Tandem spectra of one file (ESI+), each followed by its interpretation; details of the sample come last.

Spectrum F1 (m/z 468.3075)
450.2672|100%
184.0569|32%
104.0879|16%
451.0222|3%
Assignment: Ion formula C22H47NO7P+; adduct and structure open. This scan alone may not settle the call. Much of the strong signal is not assigned to this ion. RT 6.2 min.

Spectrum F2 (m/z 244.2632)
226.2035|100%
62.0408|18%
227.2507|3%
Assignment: Ion formula probably C15H34NO+. Much of the strong signal is not assigned to this ion. RT 6.4 min.

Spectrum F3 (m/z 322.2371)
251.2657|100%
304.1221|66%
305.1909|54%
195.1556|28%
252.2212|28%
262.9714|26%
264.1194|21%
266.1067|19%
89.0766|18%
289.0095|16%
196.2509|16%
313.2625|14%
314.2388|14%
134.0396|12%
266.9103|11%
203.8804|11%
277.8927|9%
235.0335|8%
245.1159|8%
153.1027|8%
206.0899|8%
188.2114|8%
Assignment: Ion formula probably C19H32NO3+. RT 5.3 min.

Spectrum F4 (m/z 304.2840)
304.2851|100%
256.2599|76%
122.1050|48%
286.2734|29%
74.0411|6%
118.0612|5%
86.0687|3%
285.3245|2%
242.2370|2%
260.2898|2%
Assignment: Ion formula probably C17H38NO3+. This scan alone may not settle the call. RT 6.2 min.

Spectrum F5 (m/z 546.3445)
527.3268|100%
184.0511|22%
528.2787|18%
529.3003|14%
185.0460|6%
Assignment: Ion formula probably C28H51NO7P+. What was isolated is the M+2 isotope of that ion. RT 6.7 min.

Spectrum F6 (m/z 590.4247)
133.0858|100%
291.2318|90% (C19H31O2+)
247.2057|53% (C17H27O+)
531.2476|47%
165.0910|36% (C10H13O2+)
121.0647|30% (C8H9O+)
177.1120|25%
104.1067|19%
209.1171|16% (C12H17O3+)
147.0804|14% (C10H11O+)
149.0959|7% (C10H13O+)
447.2586|7% (C22H39O9+)
273.2216|6% (C19H29O+)
335.2581|6%
163.1117|5% (C11H15O+)
191.1065|5% (C12H15O2+)
131.0703|5% (C6H11O3+)
146.9816|5%
221.1385|4%
573.3995|4%
193.1224|3%
167.1067|3%
Assignment: [M+NH4]+ of C31H56O9; a weak lead is CCCCCCCCCc1ccc(OCCOCCOCCOCCOCCOCCOCCOCCO)cc1 or something close to it. (p = 0.52). RT 6.6 min.
Structure candidates for C31H56O9 [M+NH4]+, most likely first: CCCCCCCCCc1ccc(OCCOCCOCCOCCOCCOCCOCCOCCO)cc1 0.40; CCCCCCC(C)(C)c1ccc(OCCOCCOCCOCCOCCOCCOCCOCCO)cc1 0.08; CCCCC(CCCC)c1ccc(OCCOCCOCCOCCOCCOCCOCCOCCO)cc1 0.04; CCC(C)CCC(CC)c1ccc(OCCOCCOCCOCCOCCOCCOCCOCCO)cc1 0.04; none of these 0.44

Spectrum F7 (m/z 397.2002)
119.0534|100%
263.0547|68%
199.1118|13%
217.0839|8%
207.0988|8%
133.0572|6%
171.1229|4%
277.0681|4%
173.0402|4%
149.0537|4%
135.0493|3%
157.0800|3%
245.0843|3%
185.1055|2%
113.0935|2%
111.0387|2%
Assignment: Ion formula C24H29O5+; adduct and structure open. This scan alone may not settle the call. Much of the strong signal is not assigned to this ion. RT 5.7 min.

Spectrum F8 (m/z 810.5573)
133.0858|100% (C6H13O3+)
291.2318|87% (C19H31O2+)
247.2056|80% (C17H27O+)
177.1120|22% (C8H17O4+)
121.0646|21% (C8H9O+)
147.0804|20% (C10H11O+)
165.0910|17% (C10H13O2+)
149.0960|11% (C10H13O+)
131.0702|10% (C6H11O3+)
273.2212|10% (C19H29O+)
163.1117|7% (C11H15O+)
175.0964|7% (C8H15O4+)
209.1170|7% (C12H17O3+)
191.1066|6% (C12H15O2+)
193.1221|6% (C12H17O2+)
135.0804|5% (C9H11O+)
289.2525|5% (C20H33O+)
117.0910|4% (C6H13O2+)
211.1331|3%
431.2161|3%
167.1068|3%
317.2469|2%
Assignment: [M+NH4]+ of C41H76O14; a weak lead is CCCCCCCCCc1ccc(OCCOCCOCCOCCOCCOCCOCCOCCOCCOCCOCCOCCOCCO)cc1 or something close to it. Class: Phenol ethers. (p = 0.53). RT 6.1 min.
Structure candidates for C41H76O14 [M+NH4]+, most likely first: CCCCCCCCCc1ccc(OCCOCCOCCOCCOCCOCCOCCOCCOCCOCCOCCOCCOCCO)cc1 0.38; CCC(C)CCC(CC)c1ccc(OCCOCCOCCOCCOCCOCCOCCOCCOCCOCCOCCOCCOCCO)cc1 0.06; CCCCCCC(C)(C)c1ccc(OCCOCCOCCOCCOCCOCCOCCOCCOCCOCCOCCOCCOCCO)cc1 0.05; CCCCCC(C)(CC)c1ccc(OCCOCCOCCOCCOCCOCCOCCOCCOCCOCCOCCOCCOCCO)cc1 0.04; none of these 0.47

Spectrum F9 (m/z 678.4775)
133.0858|100% (C6H13O3+)
291.2318|90% (C19H31O2+)
247.2057|63% (C17H27O+)
177.1121|24% (C8H17O4+)
165.0910|24% (C10H13O2+)
121.0647|20% (C8H9O+)
147.0804|16% (C10H11O+)
209.1172|9% (C12H17O3+)
273.2213|9% (C19H29O+)
149.0960|8% (C10H13O+)
131.0703|7% (C6H11O3+)
191.1066|6% (C12H15O2+)
335.2580|5% (C21H35O3+)
163.1118|5% (C11H15O+)
193.1222|5% (C12H17O2+)
175.0964|5% (C8H15O4+)
289.2526|4% (C20H33O+)
221.1392|4%
135.0804|3%
167.1067|3%
211.1329|3%
317.2472|3%
Assignment: [M+NH4]+ of C35H64O11; a weak lead is CCCCCCCCCc1ccc(OCCOCCOCCOCCOCCOCCOCCOCCOCCOCCO)cc1 or something close to it. (p = 0.53). RT 6.3 min.
Structure candidates for C35H64O11 [M+NH4]+, most likely first: CCCCCCCCCc1ccc(OCCOCCOCCOCCOCCOCCOCCOCCOCCOCCO)cc1 0.34; CC(C)CC(C)CC(C)c1ccc(OCCOCCOCCOCCOCCOCCOCCOCCOCCOCCO)cc1 0.06; CCC(C)CCC(CC)c1ccc(OCCOCCOCCOCCOCCOCCOCCOCCOCCOCCO)cc1 0.06; CCCCCCC(C)(C)c1ccc(OCCOCCOCCOCCOCCOCCOCCOCCOCCOCCO)cc1 0.04; CC(C)CCCCCCc1ccc(OCCOCCOCCOCCOCCOCCOCCOCCOCCOCCO)cc1 0.03; none of these 0.47

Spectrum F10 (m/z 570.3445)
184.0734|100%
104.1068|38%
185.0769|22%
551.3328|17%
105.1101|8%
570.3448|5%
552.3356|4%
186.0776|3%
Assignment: A weak lead: LPC 22:6, C30H50NO7P, [M+H]+. What was isolated is the M+2 isotope of that ion. (p = 0.56). RT 6.5 min.

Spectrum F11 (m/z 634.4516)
133.0860|100% (C6H13O3+)
291.2320|91% (C19H31O2+)
247.2058|60% (C17H27O+)
165.0911|28% (C10H13O2+)
177.1122|24% (C8H17O4+)
121.0648|22% (C8H9O+)
147.0805|15% (C10H11O+)
209.1172|12% (C12H17O3+)
273.2214|8% (C19H29O+)
149.0961|7% (C10H13O+)
131.0704|6% (C6H11O3+)
191.1066|5% (C12H15O2+)
335.2581|5% (C21H35O3+)
163.1119|5% (C11H15O+)
289.2529|4% (C20H33O+)
175.0965|4%
193.1223|4%
221.1390|4%
167.1067|3%
292.2350|3%
211.1329|3%
491.2857|3%
Assignment: Tentatively Nonoxynol-9, CCCCCCCCCc1ccc(OCCOCCOCCOCCOCCOCCOCCOCCOCCO)cc1 (C33H60O10, [M+NH4]+). (p = 0.53). RT 6.4 min.
Structure candidates for C33H60O10 [M+NH4]+, most likely first: Nonoxynol-9, CCCCCCCCCc1ccc(OCCOCCOCCOCCOCCOCCOCCOCCOCCO)cc1 0.53; CCC(C)CCC(CC)c1ccc(OCCOCCOCCOCCOCCOCCOCCOCCOCCO)cc1 0.07; CCC(C)CC(C)(CC)c1ccc(OCCOCCOCCOCCOCCOCCOCCOCCOCCO)cc1 0.06; CCCCCCC(C)(C)c1ccc(OCCOCCOCCOCCOCCOCCOCCOCCOCCO)cc1 0.05; none of these 0.29

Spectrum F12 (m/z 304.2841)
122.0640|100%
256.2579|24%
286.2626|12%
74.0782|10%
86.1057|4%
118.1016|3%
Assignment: Ion formula probably C17H38NO3+. This scan alone may not settle the call. Much of the strong signal is not assigned to this ion. RT 5.7 min.

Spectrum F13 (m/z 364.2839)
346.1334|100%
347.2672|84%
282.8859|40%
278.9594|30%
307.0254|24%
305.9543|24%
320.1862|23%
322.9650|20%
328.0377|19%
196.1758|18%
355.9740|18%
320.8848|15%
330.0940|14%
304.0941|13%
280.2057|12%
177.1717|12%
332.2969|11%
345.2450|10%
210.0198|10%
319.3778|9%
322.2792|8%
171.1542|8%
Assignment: Ion formula probably C22H38NO3+. Much of the strong signal is not assigned to this ion. RT 5.3 min.

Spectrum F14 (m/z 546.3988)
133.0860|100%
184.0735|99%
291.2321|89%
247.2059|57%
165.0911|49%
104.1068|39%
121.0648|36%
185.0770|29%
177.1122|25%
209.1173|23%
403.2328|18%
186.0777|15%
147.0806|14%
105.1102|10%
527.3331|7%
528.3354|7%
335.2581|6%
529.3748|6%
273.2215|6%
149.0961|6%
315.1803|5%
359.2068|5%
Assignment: By mass alone: 149.0961 C10H13O+, 133.0860 C6H13O3+, 121.0648 C8H9O+, 104.1068 C5H14NO+. Often a marker: 133.0860 (polyethylene glycol unit), 104.1068 (choline); isomers are possible. RT 6.5 min.

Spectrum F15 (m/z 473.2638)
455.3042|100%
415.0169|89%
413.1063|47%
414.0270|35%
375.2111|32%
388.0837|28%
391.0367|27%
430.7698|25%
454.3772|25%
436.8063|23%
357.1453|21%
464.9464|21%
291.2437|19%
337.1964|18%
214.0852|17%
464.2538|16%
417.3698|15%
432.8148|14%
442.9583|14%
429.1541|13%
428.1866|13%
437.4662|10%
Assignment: Ion formula probably C26H37N2O6+. This scan alone may not settle the call. Much of the strong signal is not assigned to this ion. RT 5.3 min.

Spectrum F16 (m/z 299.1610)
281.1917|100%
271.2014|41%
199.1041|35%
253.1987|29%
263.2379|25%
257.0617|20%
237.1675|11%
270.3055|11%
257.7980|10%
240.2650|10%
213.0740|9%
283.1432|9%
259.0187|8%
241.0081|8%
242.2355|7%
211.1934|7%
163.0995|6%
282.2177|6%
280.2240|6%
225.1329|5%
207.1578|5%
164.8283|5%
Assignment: Ion formula C17H24NaO3+; adduct and structure open. Another ion of the same compound would help confirm this. Much of the strong signal is not assigned to this ion. RT 5.3 min.

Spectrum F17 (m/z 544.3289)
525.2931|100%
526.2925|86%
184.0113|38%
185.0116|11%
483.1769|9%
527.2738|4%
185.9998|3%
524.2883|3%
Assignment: Ion formula C28H49NO7P+; adduct and structure open. What was isolated is the M+2 isotope of that ion. RT 6.0 min.

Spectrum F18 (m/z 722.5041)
133.0859|100% (C6H13O3+)
291.2319|84% (C19H31O2+)
247.2057|67% (C17H27O+)
177.1121|23% (C8H17O4+)
165.0911|20% (C10H13O2+)
121.0647|19% (C8H9O+)
147.0805|17% (C10H11O+)
131.0703|9% (C6H11O3+)
273.2215|9% (C19H29O+)
149.0961|9% (C10H13O+)
209.1171|7% (C12H17O3+)
292.2351|6%
191.1067|6% (C12H15O2+)
163.1118|6% (C11H15O+)
175.0966|5% (C8H15O4+)
193.1222|5% (C12H17O2+)
289.2527|5% (C20H33O+)
248.2088|4%
221.1389|3%
335.2580|3%
135.0804|3%
211.1329|3%
Assignment: [M+NH4]+ of C37H68O12; a weak lead is CCCCCCCCCc1ccc(OCCOCCOCCOCCOCCOCCOCCOCCOCCOCCOCCO)cc1 or something close to it. (p = 0.53). RT 6.2 min.
Structure candidates for C37H68O12 [M+NH4]+, most likely first: CCCCCCCCCc1ccc(OCCOCCOCCOCCOCCOCCOCCOCCOCCOCCOCCO)cc1 0.39; CCCCCCC(C)(C)c1ccc(OCCOCCOCCOCCOCCOCCOCCOCCOCCOCCOCCO)cc1 0.05; CCC(C)CCC(CC)c1ccc(OCCOCCOCCOCCOCCOCCOCCOCCOCCOCCOCCO)cc1 0.05; CCCCCC(C)(CC)c1ccc(OCCOCCOCCOCCOCCOCCOCCOCCOCCOCCOCCO)cc1 0.04; none of these 0.47

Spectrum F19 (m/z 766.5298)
133.0859|100% (C6H13O3+)
291.2318|85% (C19H31O2+)
247.2057|67% (C17H27O+)
177.1121|22% (C8H17O4+)
165.0910|18% (C10H13O2+)
121.0647|17% (C8H9O+)
147.0805|17% (C10H11O+)
149.0961|10% (C10H13O+)
131.0703|10% (C6H11O3+)
273.2212|9% (C19H29O+)
209.1172|7% (C12H17O3+)
163.1117|6% (C11H15O+)
175.0967|6% (C8H15O4+)
191.1064|6% (C12H15O2+)
289.2522|4% (C20H33O+)
135.0804|4% (C9H11O+)
193.1223|4% (C12H17O2+)
211.1332|4%
167.1068|4%
335.2573|3%
221.1384|3%
117.0909|3%
Assignment: [M+NH4]+ of C39H72O13; a weak lead is CCCCCCCCCc1ccc(OCCOCCOCCOCCOCCOCCOCCOCCOCCOCCOCCOCCO)cc1 or something close to it. (p = 0.53). RT 6.3 min.
Structure candidates for C39H72O13 [M+NH4]+, most likely first: CCCCCCCCCc1ccc(OCCOCCOCCOCCOCCOCCOCCOCCOCCOCCOCCOCCO)cc1 0.36; CCC(C)CCC(CC)c1ccc(OCCOCCOCCOCCOCCOCCOCCOCCOCCOCCOCCOCCO)cc1 0.04; CCCCCCC(C)(C)c1ccc(OCCOCCOCCOCCOCCOCCOCCOCCOCCOCCOCCOCCO)cc1 0.03; none of these 0.57

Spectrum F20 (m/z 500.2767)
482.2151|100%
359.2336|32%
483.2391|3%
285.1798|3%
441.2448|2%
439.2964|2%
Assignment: Ion formula probably C25H43NO7P+. This scan alone may not settle the call. Much of the strong signal is not assigned to this ion. RT 6.1 min.

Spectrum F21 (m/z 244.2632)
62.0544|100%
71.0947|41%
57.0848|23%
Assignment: Ion formula probably C15H34NO+. Much of the strong signal is not assigned to this ion. RT 5.8 min.

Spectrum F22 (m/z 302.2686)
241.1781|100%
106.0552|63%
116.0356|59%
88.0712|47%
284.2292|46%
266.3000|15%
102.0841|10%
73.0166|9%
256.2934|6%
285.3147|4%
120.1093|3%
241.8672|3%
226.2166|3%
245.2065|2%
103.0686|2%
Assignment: Ion formula C17H36NO3+; adduct and structure open. This scan alone may not settle the call. RT 6.1 min.

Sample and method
Species: Homo sapiens
Preparation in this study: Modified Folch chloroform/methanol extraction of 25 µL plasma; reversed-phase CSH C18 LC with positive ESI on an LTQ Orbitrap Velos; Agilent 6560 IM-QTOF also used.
Extract: modified Folch chloroform/methanol
Method: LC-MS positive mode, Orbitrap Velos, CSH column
Material: plasma
Project: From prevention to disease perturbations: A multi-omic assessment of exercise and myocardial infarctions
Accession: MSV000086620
